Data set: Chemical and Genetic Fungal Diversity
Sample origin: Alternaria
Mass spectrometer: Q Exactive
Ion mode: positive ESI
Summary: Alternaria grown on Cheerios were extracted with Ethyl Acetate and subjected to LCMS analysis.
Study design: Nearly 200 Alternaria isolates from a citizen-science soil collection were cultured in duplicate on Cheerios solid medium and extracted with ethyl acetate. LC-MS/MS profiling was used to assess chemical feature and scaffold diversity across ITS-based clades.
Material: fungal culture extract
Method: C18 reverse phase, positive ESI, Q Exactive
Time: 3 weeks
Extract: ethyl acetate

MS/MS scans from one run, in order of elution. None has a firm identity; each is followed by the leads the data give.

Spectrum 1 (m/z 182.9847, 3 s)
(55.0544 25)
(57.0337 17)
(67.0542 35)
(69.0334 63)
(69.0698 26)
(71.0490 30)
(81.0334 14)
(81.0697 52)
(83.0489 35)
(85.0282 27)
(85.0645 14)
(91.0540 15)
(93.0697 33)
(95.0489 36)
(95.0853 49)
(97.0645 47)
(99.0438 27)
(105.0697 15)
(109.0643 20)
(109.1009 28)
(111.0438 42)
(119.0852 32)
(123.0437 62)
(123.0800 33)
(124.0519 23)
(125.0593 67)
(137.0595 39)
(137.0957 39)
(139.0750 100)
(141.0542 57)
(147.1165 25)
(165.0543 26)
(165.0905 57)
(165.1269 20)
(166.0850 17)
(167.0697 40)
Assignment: Likely iron adduct ion: FeC5H7N2O2+. A better scan would help confirm this.

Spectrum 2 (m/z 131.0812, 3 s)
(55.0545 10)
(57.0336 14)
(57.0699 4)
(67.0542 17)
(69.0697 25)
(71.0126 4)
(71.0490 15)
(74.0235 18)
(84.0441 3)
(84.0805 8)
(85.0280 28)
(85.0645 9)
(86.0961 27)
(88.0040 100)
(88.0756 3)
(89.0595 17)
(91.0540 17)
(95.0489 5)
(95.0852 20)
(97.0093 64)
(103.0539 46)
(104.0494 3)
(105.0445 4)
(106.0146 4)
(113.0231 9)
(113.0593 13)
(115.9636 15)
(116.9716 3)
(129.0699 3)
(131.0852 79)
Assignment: Small ions: 95.0852 C7H11+, 89.0595 C4H9O2+, 85.0645 C5H9O+, 85.0280 C4H5O2+, 84.0805 C5H10N+, 74.0235 C2H4NO2+, 71.0490 C4H7O+, 69.0697 C5H9+, 67.0542 C5H7+, 57.0336 C3H5O+, 55.0545 C4H7+.

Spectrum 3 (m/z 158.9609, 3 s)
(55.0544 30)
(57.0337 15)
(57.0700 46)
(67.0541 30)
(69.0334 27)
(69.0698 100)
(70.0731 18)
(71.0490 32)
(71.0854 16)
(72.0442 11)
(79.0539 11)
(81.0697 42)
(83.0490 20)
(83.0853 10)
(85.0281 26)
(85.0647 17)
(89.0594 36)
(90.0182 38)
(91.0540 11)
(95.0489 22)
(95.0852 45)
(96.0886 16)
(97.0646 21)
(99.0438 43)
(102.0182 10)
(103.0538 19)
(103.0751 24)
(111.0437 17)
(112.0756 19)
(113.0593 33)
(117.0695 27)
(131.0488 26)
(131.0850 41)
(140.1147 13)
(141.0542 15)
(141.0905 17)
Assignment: Likely iron adduct ion: FeC3H5NO3+. A better scan would help confirm this.
